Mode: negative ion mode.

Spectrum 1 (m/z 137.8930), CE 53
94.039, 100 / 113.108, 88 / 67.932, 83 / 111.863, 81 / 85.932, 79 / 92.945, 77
Reads as inorganic or metal-containing ion. Eluted at 606 s.

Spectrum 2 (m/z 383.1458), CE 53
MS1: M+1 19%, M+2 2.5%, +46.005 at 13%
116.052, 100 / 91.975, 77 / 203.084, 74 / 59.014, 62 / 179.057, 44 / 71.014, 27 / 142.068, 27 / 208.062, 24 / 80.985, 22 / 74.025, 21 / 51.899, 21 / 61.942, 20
Neutral losses: C6H12O6 to 203.084. No confident formula. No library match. Eluted at 540 s.

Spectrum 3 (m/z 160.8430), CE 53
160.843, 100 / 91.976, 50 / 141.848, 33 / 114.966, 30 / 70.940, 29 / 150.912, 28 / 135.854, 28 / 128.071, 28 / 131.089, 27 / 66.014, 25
Reads as inorganic or metal-containing ion. The spectrum may be mixed. Eluted at 444 s.

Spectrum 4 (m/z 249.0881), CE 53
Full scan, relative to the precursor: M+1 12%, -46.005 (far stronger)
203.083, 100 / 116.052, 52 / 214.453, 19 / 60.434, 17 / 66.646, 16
Neutral losses: CH2O2 to 203.083. Composition C12H13N2O4-; not identified further. Likely class: Indoles and derivatives. Another ion of the same compound would help confirm this. Eluted at 541 s.

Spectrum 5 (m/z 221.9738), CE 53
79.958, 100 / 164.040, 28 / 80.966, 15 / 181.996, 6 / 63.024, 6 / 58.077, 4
Reads as inorganic or metal-containing ion. Eluted at 398 s.

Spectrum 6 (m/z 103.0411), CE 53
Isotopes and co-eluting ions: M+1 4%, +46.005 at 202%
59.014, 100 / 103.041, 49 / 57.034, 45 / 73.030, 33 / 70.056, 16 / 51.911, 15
Neutral losses: CH2O to 73.030. No confident formula. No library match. Eluted at 618 s.

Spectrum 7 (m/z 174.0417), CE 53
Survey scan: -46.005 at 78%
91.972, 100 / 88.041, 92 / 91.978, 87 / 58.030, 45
Best ion formula, uncertain: C7H4N5O-. Much of the strong signal is not assigned to this ion. Eluted at 331 s.

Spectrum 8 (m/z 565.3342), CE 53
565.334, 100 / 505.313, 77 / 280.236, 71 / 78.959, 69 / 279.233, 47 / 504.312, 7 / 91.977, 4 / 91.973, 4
Best ion formula, uncertain: C27H51NO9P-. The selected precursor is its M+1 isotope peak. Eluted at 544 s.

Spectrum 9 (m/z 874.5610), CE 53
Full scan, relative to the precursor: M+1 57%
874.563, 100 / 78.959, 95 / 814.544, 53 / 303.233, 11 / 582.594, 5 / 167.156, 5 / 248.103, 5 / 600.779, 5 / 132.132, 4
Neutral losses: C2H4O2 to 814.544. No confident formula. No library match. Eluted at 491 s.

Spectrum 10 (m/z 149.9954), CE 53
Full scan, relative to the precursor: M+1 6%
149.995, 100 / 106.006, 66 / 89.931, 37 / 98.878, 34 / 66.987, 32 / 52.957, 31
Reads as inorganic or metal-containing ion. Eluted at 458 s.

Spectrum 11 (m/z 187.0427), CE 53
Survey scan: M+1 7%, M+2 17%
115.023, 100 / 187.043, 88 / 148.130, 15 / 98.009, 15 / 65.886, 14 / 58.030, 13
Ranked ion formulas (unconfirmed): C8H11O3S- (40% of fragment height). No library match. Eluted at 354 s.

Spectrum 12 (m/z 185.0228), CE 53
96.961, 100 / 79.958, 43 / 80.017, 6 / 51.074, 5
Reads as inorganic or metal-containing ion. The spectrum may be mixed. Eluted at 321 s.

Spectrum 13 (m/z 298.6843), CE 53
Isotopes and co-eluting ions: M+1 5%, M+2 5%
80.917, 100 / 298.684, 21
Reads as inorganic or metal-containing ion. Eluted at 454 s.

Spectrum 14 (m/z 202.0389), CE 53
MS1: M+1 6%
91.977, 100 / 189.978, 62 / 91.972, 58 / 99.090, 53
Reads as inorganic or metal-containing ion. Eluted at 401 s.

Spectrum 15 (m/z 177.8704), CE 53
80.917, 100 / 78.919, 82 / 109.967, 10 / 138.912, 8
Reads as inorganic or metal-containing ion. Eluted at 460 s.

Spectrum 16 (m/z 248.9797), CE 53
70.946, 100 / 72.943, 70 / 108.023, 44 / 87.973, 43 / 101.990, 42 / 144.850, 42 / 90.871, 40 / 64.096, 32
Reads as inorganic or metal-containing ion. Eluted at 583 s.

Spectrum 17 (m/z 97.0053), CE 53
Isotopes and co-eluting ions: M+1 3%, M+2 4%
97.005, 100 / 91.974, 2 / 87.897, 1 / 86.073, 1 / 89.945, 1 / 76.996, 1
Reads as inorganic or metal-containing ion. Eluted at 517 s.

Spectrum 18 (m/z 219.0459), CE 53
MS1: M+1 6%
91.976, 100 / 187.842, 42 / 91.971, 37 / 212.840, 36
Reads as inorganic or metal-containing ion. Eluted at 554 s.

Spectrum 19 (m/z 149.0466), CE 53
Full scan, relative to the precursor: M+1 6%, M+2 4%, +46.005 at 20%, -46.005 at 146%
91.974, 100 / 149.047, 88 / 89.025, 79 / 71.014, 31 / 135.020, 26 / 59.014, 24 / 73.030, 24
Neutral losses: C2H4O2 to 89.025. Assigned ions: 89.025 C3H5O3-, 73.030 C3H5O2-, 71.014 C3H3O2-, 59.014 C2H3O2-. Best ion formula, uncertain: C5H9O5-. Eluted at 494 s.

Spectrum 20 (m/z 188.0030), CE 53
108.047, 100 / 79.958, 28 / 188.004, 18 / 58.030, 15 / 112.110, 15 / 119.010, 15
Neutral losses: SO3 to 108.047. No confident formula. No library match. Eluted at 305 s.

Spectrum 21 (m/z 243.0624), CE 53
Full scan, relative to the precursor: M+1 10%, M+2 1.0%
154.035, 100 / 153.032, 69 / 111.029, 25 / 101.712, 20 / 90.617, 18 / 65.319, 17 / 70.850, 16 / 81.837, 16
Fragments: 154.035 C3H8NO6-, 153.032 C6H5N2O3-. Likely Pseudouridine, O=c1[nH]cc(C2OC(CO)C(O)C2O)c(=O)[nH]1 (C9H12N2O6, [M-H]-). Eluted at 484 s.
Possible structures for C9H12N2O6 [M-H]- (probability): Pseudouridine, O=c1[nH]cc(C2OC(CO)C(O)C2O)c(=O)[nH]1, p=0.72; 5-(3,4,5-trihydroxyoxan-2-yl)-1H-pyrimidine-2,4-dione, O=c1[nH]cc(C2OCC(O)C(O)C2O)c(=O)[nH]1, p=0.05; O=C1C=NC(C2OC(CO)C(O)C2O)C(=O)N1, p=0.04; O=c1[nH]cc(C2(O)CC(O)C(CO)O2)c(=O)[nH]1, p=0.03; not listed, p=0.16

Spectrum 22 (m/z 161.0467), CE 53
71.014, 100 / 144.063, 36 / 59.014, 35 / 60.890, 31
Best ion formula, uncertain: C7H5N4O-. The spectrum may be mixed. Eluted at 573 s.

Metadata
Organism: Rattus norvegicus
Instrument: Thermo Q Exactive Orbitrap
Preparation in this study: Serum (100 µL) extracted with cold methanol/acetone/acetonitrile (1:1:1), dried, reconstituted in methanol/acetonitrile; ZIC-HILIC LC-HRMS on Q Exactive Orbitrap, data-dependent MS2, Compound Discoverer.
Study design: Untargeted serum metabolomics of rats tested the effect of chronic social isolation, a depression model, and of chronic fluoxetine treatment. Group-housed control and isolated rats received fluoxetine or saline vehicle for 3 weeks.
Sample metadata: material: serum; treatment: vehicle (saline); time: 3 weeks treatment; health: control (group housed)
Dataset: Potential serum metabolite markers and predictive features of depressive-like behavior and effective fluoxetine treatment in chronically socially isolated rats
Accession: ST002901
